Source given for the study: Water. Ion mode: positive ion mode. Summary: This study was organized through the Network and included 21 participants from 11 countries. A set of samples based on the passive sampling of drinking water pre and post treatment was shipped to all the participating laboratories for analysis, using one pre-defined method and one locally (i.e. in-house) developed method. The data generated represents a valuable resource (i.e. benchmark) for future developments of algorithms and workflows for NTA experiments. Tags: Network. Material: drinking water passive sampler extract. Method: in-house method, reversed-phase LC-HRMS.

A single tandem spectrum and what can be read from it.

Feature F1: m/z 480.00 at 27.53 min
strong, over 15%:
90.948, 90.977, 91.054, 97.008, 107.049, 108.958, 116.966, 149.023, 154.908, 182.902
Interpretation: Reads as inorganic or metal-containing ion. A better scan would help confirm this.
